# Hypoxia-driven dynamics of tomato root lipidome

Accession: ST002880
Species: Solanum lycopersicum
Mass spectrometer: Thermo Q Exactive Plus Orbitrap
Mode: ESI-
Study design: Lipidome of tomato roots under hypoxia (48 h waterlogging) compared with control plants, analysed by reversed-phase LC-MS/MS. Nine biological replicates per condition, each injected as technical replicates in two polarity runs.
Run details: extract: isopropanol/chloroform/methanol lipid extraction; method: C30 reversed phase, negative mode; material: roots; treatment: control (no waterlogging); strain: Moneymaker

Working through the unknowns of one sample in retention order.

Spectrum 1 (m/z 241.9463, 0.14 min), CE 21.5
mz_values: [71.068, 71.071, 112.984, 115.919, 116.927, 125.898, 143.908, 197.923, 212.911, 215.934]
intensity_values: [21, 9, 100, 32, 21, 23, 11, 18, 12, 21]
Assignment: Reads as inorganic or metal-containing ion. Confidence 0.80. The spectrum may be mixed.

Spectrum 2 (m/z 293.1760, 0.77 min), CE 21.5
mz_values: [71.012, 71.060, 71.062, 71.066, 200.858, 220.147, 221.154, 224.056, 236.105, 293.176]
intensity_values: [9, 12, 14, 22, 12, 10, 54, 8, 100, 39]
assignment: [null, null, null, null, null, null, "C14H21O2-", null, "C13H16O4-•", "precursor"]
Assignment: Likely formula C17H26O4 ([M-H]-, ion C17H25O4-). This scan alone may not settle the call. Confidence 0.92.
Possible structures for C17H26O4 [M-H]- (probability): CC(C)(C)C1=CC(O)(CCC(=O)O)C=C(C(C)(C)C)C1=O (0.33); CCOC(=O)C1=CC(O)(C(C)(C)C)C(=O)C(C(C)(C)C)=C1 (0.04); (3,5-ditert-butyl-4-hydroxyphenyl) 3-hydroxypropanoate, CC(C)(C)c1cc(OC(=O)CCO)cc(C(C)(C)C)c1O (0.04); none of these (0.59)

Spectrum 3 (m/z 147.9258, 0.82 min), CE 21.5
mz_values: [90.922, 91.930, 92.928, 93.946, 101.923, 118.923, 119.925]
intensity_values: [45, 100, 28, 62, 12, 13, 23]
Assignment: Reads as inorganic or metal-containing ion. Confidence 0.80. The spectrum may be mixed.

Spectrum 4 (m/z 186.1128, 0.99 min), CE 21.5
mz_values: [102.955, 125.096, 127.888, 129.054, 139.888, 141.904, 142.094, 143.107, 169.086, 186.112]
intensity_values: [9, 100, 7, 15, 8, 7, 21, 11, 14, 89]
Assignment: Mass differences fit NH3 to 169.086, HNCO to 143.107.

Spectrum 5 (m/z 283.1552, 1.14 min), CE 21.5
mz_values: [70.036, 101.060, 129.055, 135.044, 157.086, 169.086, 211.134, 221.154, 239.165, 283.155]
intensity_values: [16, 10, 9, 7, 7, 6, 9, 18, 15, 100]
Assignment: Tentative composition C15H23O5-. This scan alone may not settle the call.

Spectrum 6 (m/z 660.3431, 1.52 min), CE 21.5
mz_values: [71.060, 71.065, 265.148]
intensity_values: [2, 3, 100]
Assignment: Ranked ion formulas (unconfirmed): C32H54NO11S- (51% of fragment height). Top candidate: [M-H]- of C32H55NO11S.

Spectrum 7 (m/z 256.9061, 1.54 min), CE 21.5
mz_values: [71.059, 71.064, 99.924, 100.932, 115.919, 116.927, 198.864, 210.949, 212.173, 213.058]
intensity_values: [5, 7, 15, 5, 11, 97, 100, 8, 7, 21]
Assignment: Reads as inorganic or metal-containing ion. Confidence 0.80. The spectrum may be mixed.

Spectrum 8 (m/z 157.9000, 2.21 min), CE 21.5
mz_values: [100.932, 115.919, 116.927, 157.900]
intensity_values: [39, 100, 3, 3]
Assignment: Reads as inorganic or metal-containing ion. Confidence 0.80.

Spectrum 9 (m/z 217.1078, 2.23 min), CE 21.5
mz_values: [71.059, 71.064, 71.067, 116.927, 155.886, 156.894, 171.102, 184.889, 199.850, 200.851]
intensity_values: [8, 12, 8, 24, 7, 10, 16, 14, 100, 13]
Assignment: Tentative composition C10H17O5-. The call may need more than this one scan. The spectrum may be mixed.

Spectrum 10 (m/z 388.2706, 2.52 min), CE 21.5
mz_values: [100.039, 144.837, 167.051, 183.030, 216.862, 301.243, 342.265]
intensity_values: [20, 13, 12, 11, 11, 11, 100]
assignment: [null, null, null, "C8H7O5-", null, null, "C19H36NO4-"]
Assignment: Tentative composition C20H38NO6-. Confidence 0.71.

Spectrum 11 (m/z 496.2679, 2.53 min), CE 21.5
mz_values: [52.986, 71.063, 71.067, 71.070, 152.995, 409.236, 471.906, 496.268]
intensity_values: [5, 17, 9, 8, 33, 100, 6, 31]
assignment: [null, null, null, null, "C3H6O5P-", "C19H38O7P-", null, "precursor"]
Assignment: Tentative composition C22H43NO9P-. Class: Glycerophospholipids. Confidence 0.70.

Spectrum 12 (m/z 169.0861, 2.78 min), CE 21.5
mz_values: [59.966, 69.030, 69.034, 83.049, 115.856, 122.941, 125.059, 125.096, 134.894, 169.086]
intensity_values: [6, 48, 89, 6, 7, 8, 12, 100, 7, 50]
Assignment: Mass differences fit CO2 to 125.096.

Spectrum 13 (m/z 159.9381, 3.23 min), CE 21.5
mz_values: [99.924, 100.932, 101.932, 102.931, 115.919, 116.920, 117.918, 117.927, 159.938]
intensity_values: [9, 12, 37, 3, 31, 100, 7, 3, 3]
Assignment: Reads as inorganic or metal-containing ion. Confidence 0.80. The spectrum may be mixed.

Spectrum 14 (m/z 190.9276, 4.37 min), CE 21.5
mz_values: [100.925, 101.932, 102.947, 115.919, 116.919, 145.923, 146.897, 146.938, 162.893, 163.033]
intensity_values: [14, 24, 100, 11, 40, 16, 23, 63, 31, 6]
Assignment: Reads as inorganic or metal-containing ion. Confidence 0.80. The spectrum may be mixed.

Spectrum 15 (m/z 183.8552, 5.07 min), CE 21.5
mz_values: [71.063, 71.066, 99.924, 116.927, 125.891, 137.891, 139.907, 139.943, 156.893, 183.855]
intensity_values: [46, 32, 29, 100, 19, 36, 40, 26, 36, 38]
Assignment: Reads as inorganic or metal-containing ion. Confidence 0.65.

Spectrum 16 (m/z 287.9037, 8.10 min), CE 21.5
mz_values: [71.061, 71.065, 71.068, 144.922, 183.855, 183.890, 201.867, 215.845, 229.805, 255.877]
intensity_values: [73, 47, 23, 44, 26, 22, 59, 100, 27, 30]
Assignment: Reads as inorganic or metal-containing ion. Confidence 0.80.

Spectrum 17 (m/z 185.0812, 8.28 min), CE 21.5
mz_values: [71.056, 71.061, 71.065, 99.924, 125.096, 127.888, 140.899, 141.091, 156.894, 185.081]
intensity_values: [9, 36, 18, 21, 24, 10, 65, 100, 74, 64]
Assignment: Mass differences fit CO2 to 141.091. The spectrum may be mixed.

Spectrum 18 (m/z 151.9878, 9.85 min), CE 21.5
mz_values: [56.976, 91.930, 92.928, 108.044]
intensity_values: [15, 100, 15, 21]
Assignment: Reads as inorganic or metal-containing ion. Confidence 0.65.

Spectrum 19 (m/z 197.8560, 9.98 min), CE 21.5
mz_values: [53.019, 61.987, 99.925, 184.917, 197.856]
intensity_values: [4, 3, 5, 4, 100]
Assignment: Reads as inorganic or metal-containing ion. Confidence 0.65.

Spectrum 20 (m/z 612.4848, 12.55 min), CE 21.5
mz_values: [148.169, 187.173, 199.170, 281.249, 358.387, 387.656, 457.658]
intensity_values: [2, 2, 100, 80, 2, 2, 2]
assignment: [null, null, "C12H23O2-", "C18H33O2-", null, null, null]
Assignment: Tentative composition C35H66NO7-. This scan alone may not settle the call. Confidence 0.75.

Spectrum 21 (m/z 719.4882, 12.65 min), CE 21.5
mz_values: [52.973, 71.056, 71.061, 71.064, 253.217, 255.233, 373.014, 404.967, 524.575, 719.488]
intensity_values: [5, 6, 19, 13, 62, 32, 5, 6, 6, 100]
assignment: [null, null, null, null, "C16H29O2-", "C16H31O2-", null, null, null, "precursor"]
Assignment: Tentative composition C38H72O10P-.

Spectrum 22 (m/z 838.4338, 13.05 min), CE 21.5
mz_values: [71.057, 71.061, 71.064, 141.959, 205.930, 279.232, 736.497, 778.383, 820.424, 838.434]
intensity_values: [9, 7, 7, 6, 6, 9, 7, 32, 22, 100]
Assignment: Mass differences fit H2O to 820.424.

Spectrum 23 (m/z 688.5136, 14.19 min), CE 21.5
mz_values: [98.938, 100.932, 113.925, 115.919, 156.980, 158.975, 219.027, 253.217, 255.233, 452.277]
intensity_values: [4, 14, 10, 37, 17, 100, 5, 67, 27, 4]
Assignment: Reads as inorganic or metal-containing ion. Confidence 0.80.

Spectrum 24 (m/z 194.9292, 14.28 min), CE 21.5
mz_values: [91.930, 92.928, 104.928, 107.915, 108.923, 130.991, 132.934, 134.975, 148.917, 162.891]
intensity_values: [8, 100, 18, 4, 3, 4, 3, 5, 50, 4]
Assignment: Reads as inorganic or metal-containing ion. Confidence 0.80. The spectrum may be mixed.

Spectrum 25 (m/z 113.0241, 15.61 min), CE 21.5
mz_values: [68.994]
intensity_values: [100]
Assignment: Tentative composition C5H5O3-. May be an in-source fragment. Much of the strong signal is not assigned to this ion. The spectrum may be mixed.

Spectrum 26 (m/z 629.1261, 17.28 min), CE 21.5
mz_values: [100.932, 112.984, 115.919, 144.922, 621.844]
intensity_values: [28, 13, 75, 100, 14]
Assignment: Reads as inorganic or metal-containing ion. This scan alone may not settle the call. Confidence 0.78.

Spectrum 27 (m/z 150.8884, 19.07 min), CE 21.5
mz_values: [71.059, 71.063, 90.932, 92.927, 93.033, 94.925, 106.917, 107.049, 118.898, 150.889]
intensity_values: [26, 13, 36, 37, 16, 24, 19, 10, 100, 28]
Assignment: Reads as inorganic or metal-containing ion. Confidence 0.80. The spectrum may be mixed.

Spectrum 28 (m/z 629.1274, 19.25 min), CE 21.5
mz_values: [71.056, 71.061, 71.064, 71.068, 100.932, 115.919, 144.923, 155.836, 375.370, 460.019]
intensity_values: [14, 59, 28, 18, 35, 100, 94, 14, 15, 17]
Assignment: Reads as inorganic or metal-containing ion. Confidence 0.80.

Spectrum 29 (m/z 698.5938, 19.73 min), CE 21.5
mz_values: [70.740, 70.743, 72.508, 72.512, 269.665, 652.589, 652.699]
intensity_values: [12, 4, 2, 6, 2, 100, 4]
assignment: [null, null, null, null, null, "C40H78NO5-", null]
Assignment: Tentative composition C41H80NO7-. Class: Sphingolipids. Confidence 0.88.

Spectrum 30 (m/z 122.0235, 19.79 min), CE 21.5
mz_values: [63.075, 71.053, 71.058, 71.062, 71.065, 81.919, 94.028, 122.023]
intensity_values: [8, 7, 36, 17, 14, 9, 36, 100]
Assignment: Mass differences fit CO to 94.028.

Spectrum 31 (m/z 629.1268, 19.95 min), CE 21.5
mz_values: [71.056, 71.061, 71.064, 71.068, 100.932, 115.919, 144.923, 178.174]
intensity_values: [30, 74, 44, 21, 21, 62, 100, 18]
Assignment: Reads as inorganic or metal-containing ion. Confidence 0.80.

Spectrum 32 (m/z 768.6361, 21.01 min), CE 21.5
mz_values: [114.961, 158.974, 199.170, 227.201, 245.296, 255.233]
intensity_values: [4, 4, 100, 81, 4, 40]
assignment: [null, null, "C12H23O2-", "C14H27O2-", null, "C16H31O2-"]
Assignment: Tentative composition C45H86NO8-. Confidence 0.81.

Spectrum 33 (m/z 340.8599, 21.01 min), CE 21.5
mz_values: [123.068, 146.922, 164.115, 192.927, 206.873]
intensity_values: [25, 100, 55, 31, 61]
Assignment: Reads as inorganic or metal-containing ion. Confidence 0.65. The spectrum may be mixed.

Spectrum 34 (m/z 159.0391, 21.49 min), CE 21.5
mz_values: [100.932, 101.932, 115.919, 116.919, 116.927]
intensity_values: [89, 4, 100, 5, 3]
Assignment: Reads as inorganic or metal-containing ion. Confidence 0.80. The spectrum may be mixed.
